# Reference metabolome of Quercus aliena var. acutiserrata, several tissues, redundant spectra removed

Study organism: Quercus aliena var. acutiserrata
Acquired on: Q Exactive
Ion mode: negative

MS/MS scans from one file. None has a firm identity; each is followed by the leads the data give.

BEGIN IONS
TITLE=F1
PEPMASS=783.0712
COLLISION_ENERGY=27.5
300.9989 100
275.0195 41 C13H7O7-
783.0710 31 C34H23O22- precursor
229.0142 13
257.0091 12
302.0024 9
203.0351 8 C11H7O4-
249.0404 6 C12H9O6-
481.0623 6
231.0297 6 C12H7O5-
201.0194 6
185.0244 5
258.0159 4
283.9964 4
276.0231 4
299.9913 3
175.0401 3
173.0245 3
END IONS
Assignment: [M-H]- of C34H24O22; a weak lead is O=C1OC2C(O)OC3COC(=O)c4cc(O)c(O)c(O)c4-c4c(cc(O)c(O)c4O)C(=O)OC3C2OC(=O)c2cc(O)c(O)c(O)c2-c2cc1c(O)c(O)c2O or something close to it. Likely class: Tannins.
Possible structures for C34H24O22 [M-H]- (probability): Pedunculagin, O=C1OCC2OC(O)C3OC(=O)c4cc(O)c(O)c(O)c4-c4c(cc(O)c(O)c4O)C(=O)OC3C2OC(=O)c2cc(O)c(O)c(O)c2-c2c1cc(O)c(O)c2O (0.35); O=C1OCC2OC(O)C3OC(=O)c4cc(O)c(O)c(O)c4-c4c(cc(O)c(O)c4O)C(=O)OC2C3OC(=O)c2cc(O)c(O)c(O)c2-c2c1cc(O)c(O)c2O (0.05); O=C1OC2C(O)OC3COC(=O)c4cc(O)c(O)c(O)c4-c4c(cc(O)c(O)c4O)C(=O)OC3C2OC(=O)c2cc(O)c(O)c(O)c2-c2cc1c(O)c(O)c2O (0.04); O=C1OCC2OC3OC(=O)c4cc(O)c(O)c(O)c4-c4c(cc(O)c(O)c4O)C(=O)OC(C3O)C2OC(=O)c2cc(O)c(O)c(O)c2-c2c1cc(O)c(O)c2O (0.03); not listed (0.53)

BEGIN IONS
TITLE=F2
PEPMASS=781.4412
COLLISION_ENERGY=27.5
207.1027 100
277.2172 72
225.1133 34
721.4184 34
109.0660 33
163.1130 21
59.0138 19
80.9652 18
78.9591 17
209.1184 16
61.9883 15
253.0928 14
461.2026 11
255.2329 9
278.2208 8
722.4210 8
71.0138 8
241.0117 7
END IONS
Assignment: Low-mass fragments fit 163.1130 C11H15O-, 109.0660 C7H9O-, 71.0138 C3H3O2-, 59.0138 C2H3O2-. No formula scored well. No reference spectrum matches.

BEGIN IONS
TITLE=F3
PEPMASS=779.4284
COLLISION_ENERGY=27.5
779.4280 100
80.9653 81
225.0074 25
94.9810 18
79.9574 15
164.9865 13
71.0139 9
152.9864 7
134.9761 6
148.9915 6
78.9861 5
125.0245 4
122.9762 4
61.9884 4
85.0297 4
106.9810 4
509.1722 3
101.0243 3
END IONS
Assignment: Low-mass fragments fit 125.0245 C6H5O3-, 71.0139 C3H3O2-. No formula scored well. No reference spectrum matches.

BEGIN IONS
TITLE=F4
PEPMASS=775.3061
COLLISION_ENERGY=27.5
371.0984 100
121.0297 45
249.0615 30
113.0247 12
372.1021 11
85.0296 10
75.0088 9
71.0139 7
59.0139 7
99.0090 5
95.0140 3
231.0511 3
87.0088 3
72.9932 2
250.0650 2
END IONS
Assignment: Low-mass fragments fit 113.0247 C5H5O3-, 85.0296 C4H5O2-, 75.0088 C2H3O3-, 71.0139 C3H3O2-, 59.0139 C2H3O2-. No formula scored well. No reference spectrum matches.

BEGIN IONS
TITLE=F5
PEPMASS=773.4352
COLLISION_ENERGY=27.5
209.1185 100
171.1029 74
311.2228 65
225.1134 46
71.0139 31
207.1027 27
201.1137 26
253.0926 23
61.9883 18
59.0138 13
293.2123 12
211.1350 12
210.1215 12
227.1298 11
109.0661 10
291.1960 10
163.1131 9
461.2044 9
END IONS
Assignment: Low-mass fragments fit 171.1029 C9H15O3-, 163.1131 C11H15O-, 109.0661 C7H9O-, 71.0139 C3H3O2-, 59.0138 C2H3O2-. No formula scored well. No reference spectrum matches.

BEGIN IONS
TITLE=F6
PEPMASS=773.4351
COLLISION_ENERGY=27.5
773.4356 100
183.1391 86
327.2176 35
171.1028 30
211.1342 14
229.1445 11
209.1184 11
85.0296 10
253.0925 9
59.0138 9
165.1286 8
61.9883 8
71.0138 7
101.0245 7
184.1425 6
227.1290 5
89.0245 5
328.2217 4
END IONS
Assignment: Low-mass fragments fit 171.1028 C9H15O3-, 165.1286 C11H17O-, 101.0245 C4H5O3-, 89.0245 C3H5O3-, 85.0296 C4H5O2-, 71.0138 C3H3O2-, 59.0138 C2H3O2-. No formula scored well. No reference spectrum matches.

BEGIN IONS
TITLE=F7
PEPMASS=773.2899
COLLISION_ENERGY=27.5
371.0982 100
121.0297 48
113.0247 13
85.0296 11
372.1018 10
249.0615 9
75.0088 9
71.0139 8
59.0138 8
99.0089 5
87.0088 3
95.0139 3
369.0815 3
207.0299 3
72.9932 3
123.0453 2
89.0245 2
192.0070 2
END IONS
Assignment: Low-mass fragments fit 113.0247 C5H5O3-, 99.0089 C4H3O3-, 85.0296 C4H5O2-, 75.0088 C2H3O3-, 71.0139 C3H3O2-, 59.0138 C2H3O2-. No formula scored well. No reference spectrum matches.

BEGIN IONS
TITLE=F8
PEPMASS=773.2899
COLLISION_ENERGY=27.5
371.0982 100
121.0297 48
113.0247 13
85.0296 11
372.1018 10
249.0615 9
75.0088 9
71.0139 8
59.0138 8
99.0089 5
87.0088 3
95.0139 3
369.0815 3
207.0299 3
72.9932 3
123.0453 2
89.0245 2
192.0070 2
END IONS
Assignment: Low-mass fragments fit 113.0247 C5H5O3-, 99.0089 C4H3O3-, 85.0296 C4H5O2-, 75.0088 C2H3O3-, 71.0139 C3H3O2-, 59.0138 C2H3O2-. No formula scored well. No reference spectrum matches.

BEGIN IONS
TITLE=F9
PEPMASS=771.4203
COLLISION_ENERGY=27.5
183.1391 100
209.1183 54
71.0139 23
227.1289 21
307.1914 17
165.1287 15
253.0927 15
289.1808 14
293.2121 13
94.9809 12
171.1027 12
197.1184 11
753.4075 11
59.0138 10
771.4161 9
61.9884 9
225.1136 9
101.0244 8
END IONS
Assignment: Low-mass fragments fit 171.1027 C9H15O3-, 165.1287 C11H17O-, 101.0244 C4H5O3-, 71.0139 C3H3O2-, 59.0138 C2H3O2-. No formula scored well. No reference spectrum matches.

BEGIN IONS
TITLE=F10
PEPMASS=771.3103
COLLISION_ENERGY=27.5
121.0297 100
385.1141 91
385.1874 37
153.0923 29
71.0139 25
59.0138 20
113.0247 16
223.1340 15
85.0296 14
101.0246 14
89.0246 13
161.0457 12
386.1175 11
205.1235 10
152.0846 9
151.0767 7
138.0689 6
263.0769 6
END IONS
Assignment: Low-mass fragments fit 161.0457 C6H9O5-, 153.0923 C9H13O2-, 151.0767 C9H11O2-, 113.0247 C5H5O3-, 101.0246 C4H5O3-, 89.0246 C3H5O3-, 85.0296 C4H5O2-, 71.0139 C3H3O2-, 59.0138 C2H3O2-. Possible markers: 113.0247 (hexuronic acid or hexose fragment). No formula scored well. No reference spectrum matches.

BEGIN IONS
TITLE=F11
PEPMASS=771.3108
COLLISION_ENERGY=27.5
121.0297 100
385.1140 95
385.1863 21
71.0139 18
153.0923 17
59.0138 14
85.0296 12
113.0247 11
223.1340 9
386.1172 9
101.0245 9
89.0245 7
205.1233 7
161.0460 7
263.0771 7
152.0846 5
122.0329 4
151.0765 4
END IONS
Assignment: Low-mass fragments fit 161.0460 C6H9O5-, 153.0923 C9H13O2-, 113.0247 C5H5O3-, 101.0245 C4H5O3-, 89.0245 C3H5O3-, 85.0296 C4H5O2-, 71.0139 C3H3O2-, 59.0138 C2H3O2-. No formula scored well. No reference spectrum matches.

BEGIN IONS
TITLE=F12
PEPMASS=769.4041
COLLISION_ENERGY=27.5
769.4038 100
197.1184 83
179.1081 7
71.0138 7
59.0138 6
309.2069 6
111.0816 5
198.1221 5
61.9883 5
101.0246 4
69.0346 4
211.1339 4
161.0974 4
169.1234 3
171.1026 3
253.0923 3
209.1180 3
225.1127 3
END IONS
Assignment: Low-mass fragments fit 111.0816 C7H11O-, 101.0246 C4H5O3-, 71.0138 C3H3O2-, 69.0346 C4H5O-, 59.0138 C2H3O2-. No formula scored well. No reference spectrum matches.

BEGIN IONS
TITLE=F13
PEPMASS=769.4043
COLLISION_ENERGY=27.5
309.2071 100 C18H29O4-
171.1028 84 C9H15O3-
223.0975 83 C12H15O4-
291.1964 60 C18H27O3-
71.0138 46 C3H3O2-
769.4033 40 C39H61O15- precursor
253.0927 31 C9H17O8-
197.1183 31 C11H17O3-
209.1183 31 C12H17O3-
205.0869 28 C12H13O3-
111.0453 27 C6H7O2-
751.3944 25 C39H59O14- loss of H2O
179.1079 21 C11H15O2-
59.0138 18 C2H3O2-
97.0296 16 C5H5O2-
225.1132 14 C12H17O4-
161.0973 14 C11H13O-
207.1026 13 C12H15O3-
END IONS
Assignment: Ion formula probably C39H61O15-.

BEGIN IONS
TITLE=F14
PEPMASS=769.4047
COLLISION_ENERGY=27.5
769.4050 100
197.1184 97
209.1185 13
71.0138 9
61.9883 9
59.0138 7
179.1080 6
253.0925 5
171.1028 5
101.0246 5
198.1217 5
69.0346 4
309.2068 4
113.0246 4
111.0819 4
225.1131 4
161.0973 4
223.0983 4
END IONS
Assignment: Low-mass fragments fit 171.1028 C9H15O3-, 71.0138 C3H3O2-, 59.0138 C2H3O2-. No formula scored well. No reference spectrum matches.

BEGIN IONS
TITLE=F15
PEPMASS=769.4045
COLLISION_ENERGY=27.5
171.1028 100 C9H15O3-
309.2071 93 C18H29O4-
223.0976 88 C12H15O4-
769.4036 57 C39H61O15- precursor
291.1964 53 C18H27O3-
183.1391 36 C11H19O2-
205.0869 32 C12H13O3-
71.0138 29 C3H3O2-
253.0927 29 C9H17O8-
751.3940 27 C39H59O14- loss of H2O
111.0453 24 C6H7O2-
179.1078 22 C11H15O2-
59.0138 18 C2H3O2-
459.1871 17 C21H31O11-
97.0296 15 C5H5O2-
209.1184 15 C12H17O3-
197.1184 14 C11H17O3-
161.0972 14 C11H13O-
END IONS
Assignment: Ion formula probably C39H61O15-.

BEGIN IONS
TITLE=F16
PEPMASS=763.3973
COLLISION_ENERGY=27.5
763.3975 100 C37H63O14S- precursor
80.9652 84 HO3S-
225.0075 27 C6H9O7S-
94.9810 20 CH3O3S-
164.9864 17 C4H5O5S-
79.9574 14
71.0139 9 C3H3O2-
148.9917 8 C4H5O4S-
152.9865 8 C3H5O5S-
78.9860 7 CH3O2S-
134.9760 6 C3H3O4S-
122.9759 4 C2H3O4S-
507.1535 4 C21H31O12S-
125.0247 4 C6H5O3-
206.9969 4 C6H7O6S-
85.0296 4 C4H5O2-
106.9810 4 C2H3O3S-
101.0245 3
END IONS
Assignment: Tentatively the lipid SQDG 28:3;O2 (C37H64O14S, [M-H]-).

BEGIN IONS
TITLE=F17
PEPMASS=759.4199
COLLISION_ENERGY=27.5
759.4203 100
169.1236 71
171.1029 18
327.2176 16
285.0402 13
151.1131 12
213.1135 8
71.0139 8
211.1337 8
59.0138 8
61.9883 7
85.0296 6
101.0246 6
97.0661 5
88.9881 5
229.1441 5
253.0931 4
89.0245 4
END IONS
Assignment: Low-mass fragments fit 171.1029 C9H15O3-, 169.1236 C10H17O2-, 151.1131 C10H15O-, 101.0246 C4H5O3-, 97.0661 C6H9O-, 89.0245 C3H5O3-, 85.0296 C4H5O2-, 71.0139 C3H3O2-, 59.0138 C2H3O2-. No formula scored well. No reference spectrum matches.

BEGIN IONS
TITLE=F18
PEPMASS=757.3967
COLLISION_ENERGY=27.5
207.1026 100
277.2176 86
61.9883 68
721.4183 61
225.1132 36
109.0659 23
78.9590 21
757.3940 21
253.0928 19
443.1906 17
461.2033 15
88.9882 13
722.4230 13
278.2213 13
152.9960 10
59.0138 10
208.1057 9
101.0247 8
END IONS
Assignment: Low-mass fragments fit 109.0659 C7H9O-, 101.0247 C4H5O3-, 59.0138 C2H3O2-. No formula scored well. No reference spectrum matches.

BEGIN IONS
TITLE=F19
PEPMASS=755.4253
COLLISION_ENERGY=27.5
755.4249 100 C39H63O14- precursor
183.1391 100 C11H19O2-
197.1184 35 C11H17O3-
309.2071 16 C18H29O4-
227.1288 9 C12H19O4-
211.1342 9 C12H19O3-
253.0926 9 C9H17O8-
165.1286 9 C11H17O-
111.0818 8 C7H11O-
291.1963 8 C18H27O3-
59.0138 8 C2H3O2-
71.0139 7 C3H3O2-
209.1183 7 C12H17O3-
184.1423 6
101.0246 6 C4H5O3-
169.1233 5 C10H17O2-
235.0820 3
657.3525 3
END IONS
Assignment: Ion formula probably C39H63O14-.

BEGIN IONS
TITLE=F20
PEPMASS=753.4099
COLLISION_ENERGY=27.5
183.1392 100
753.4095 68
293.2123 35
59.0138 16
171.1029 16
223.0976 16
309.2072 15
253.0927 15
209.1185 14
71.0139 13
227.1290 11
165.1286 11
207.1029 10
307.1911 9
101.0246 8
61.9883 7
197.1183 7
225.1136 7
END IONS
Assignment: Low-mass fragments fit 171.1029 C9H15O3-, 165.1286 C11H17O-, 101.0246 C4H5O3-, 71.0139 C3H3O2-, 59.0138 C2H3O2-. Tentative formulas, best first: C45H57N2O8- (93% of fragment height). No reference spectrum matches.

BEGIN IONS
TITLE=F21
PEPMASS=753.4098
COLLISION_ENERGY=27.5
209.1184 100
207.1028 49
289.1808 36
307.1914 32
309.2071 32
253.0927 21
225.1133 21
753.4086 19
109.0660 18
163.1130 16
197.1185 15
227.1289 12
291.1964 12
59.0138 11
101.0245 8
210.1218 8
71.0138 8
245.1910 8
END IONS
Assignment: Low-mass fragments fit 163.1130 C11H15O-, 109.0660 C7H9O-, 101.0245 C4H5O3-, 71.0138 C3H3O2-, 59.0138 C2H3O2-. Tentative formulas, best first: C36H65O14S- (97% of fragment height); C45H57N2O8- (97% of fragment height). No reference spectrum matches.

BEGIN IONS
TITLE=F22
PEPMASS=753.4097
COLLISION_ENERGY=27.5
183.1391 100 C11H19O2-
753.4096 85 C39H61O14- precursor
209.1184 36 C12H17O3-
289.1809 18 C18H25O3-
171.1029 15 C9H15O3-
307.1915 15 C18H27O4-
227.1287 15 C12H19O4-
165.1285 13 C11H17O-
293.2122 13 C18H29O3-
71.0139 13 C3H3O2-
223.0977 13 C12H15O4-
253.0929 13 C9H17O8-
59.0138 11 C2H3O2-
207.1027 10 C12H15O3-
225.1137 9 C12H17O4-
101.0246 8 C4H5O3-
445.2070 8 C21H33O10-
655.3350 8 C33H51O13- loss of C6H10O
END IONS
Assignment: Likely formula C39H62O14 ([M-H]-, ion C39H61O14-).

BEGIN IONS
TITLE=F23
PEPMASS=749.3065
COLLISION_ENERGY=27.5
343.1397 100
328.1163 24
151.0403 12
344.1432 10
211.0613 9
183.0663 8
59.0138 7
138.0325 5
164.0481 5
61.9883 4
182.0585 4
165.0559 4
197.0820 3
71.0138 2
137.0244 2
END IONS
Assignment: Low-mass fragments fit 59.0138 C2H3O2-. Tentative formulas, best first: C43H45N2O10- (100% of fragment height). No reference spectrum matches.

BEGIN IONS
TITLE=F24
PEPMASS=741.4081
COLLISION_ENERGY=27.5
741.4081 100 C38H61O14- precursor
169.1236 87 C10H17O2-
151.1130 16 C10H15O-
213.1134 11 C11H17O4-
197.1183 10 C11H17O3-
59.0138 6 C2H3O2-
291.1967 6 C18H27O3-
309.2069 6 C18H29O4-
97.0660 6 C6H9O-
71.0139 5 C3H3O2-
449.2028 5 C20H33O11-
170.1271 5
101.0244 4 C4H5O3-
253.0927 4 C9H17O8-
89.0245 4 C3H5O3-
431.1922 3
113.0247 2
61.9884 2
END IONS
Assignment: Likely formula C38H62O14 ([M-H]-, ion C38H61O14-).

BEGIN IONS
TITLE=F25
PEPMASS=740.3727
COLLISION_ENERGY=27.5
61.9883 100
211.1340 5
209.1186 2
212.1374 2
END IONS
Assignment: No formula scored well. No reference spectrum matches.
